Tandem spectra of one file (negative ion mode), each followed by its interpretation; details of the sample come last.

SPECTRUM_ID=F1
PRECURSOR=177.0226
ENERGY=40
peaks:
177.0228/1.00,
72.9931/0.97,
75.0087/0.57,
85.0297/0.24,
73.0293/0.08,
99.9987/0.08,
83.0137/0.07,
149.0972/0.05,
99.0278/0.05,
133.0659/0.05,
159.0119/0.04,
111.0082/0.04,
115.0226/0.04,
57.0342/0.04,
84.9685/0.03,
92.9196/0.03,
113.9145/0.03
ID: [M-H]- of C6H10O4S; best candidate, uncertain: 2,3-dihydroxy-5-methylthio-4-pentenoic acid, CSC=CC(O)C(O)C(=O)O. Elutes at 165 s.
Fragment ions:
- 72.9931 C2HO3-
- 73.0293 C3H5O2-
- 75.0087 C2H3O3-
- 83.0137 C4H3O2- (loss of C2H6O2S)
- 85.0297 C4H5O2- (loss of C2H4O2S)
- 99.0278 C5H7S- (loss of CH2O4)
- 177.0228 C6H9O4S- precursor
Chance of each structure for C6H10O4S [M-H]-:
- 2,3-dihydroxy-5-methylthio-4-pentenoic acid, CSC=CC(O)C(O)C(=O)O (0.55)
- 3-hydroxy-5-methylsulfanyloxolane-2-carboxylic acid, CSC1CC(O)C(C(=O)O)O1 (0.04)
- not listed (0.41)

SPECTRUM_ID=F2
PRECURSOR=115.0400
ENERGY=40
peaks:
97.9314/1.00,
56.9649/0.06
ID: The ion is C5H7O3-. This scan alone may not settle the call. The spectrum may be mixed. Elutes at 166 s.

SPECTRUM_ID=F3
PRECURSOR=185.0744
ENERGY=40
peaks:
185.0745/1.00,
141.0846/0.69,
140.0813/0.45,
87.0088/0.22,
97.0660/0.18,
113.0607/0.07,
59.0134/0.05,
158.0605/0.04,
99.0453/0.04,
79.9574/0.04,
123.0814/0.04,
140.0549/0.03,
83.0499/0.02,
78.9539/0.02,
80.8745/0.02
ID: Precursor loses CO2 to 141.0846. Elutes at 166 s.

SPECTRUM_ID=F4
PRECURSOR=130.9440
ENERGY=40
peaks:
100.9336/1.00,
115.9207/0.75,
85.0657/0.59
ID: Reads as inorganic or metal-containing ion. Elutes at 167 s.

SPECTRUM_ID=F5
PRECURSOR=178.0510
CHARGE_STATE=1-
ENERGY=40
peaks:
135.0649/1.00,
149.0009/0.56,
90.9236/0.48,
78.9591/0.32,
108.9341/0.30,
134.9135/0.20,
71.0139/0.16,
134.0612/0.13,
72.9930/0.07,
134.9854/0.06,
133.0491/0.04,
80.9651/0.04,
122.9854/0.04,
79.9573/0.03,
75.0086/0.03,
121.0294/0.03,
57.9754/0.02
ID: The ion is C9H8NO3-. This scan alone may not settle the call. Some main peaks are unassigned, so the spectrum may be mixed. Elutes at 167 s.

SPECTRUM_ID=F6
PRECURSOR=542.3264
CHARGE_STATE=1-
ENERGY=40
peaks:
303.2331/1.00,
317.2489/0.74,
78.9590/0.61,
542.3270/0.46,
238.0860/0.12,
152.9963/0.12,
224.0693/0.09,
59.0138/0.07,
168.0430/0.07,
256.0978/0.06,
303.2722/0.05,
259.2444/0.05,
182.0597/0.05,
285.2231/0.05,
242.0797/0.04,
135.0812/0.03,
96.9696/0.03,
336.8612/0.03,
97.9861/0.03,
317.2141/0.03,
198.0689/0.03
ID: C28H49NO7P-; most likely C28H50NO7P as [M-H]-. No structure assigned. Class: Glycerophospholipids. Elutes at 167 s.
Fragment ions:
- 59.0138 C2H3O2-
- 78.9590 O3P-
- 152.9963 C3H6O5P-
- 168.0430 C4H11NO4P-
- 182.0597 C5H13NO4P-
- 224.0693 C7H15NO5P-
- 238.0860 C8H17NO5P-
- 242.0797 C7H17NO6P-
- 256.0978 C15H14NO3-
- 285.2231 C20H29O-
- 303.2331 C20H31O2-
- 317.2489 C21H33O2-
- 542.3270 C28H49NO7P- precursor

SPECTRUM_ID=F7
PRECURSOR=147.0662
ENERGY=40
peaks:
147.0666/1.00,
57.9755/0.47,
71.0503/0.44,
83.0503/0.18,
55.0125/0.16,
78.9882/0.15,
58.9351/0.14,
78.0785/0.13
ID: The ion is C6H11O4-. Elutes at 167 s.

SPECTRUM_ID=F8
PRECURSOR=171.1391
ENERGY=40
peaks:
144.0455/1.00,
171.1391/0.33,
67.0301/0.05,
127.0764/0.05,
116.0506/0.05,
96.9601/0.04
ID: Tentative composition C10H19O2-. Some main peaks are unassigned, so the spectrum may be mixed. The spectrum may be mixed. Elutes at 168 s.

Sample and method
Acquired on: Thermo Q Exactive HF-X Orbitrap
Run type: pooled QC
Method: negative ion data-dependent MS/MS
Sample: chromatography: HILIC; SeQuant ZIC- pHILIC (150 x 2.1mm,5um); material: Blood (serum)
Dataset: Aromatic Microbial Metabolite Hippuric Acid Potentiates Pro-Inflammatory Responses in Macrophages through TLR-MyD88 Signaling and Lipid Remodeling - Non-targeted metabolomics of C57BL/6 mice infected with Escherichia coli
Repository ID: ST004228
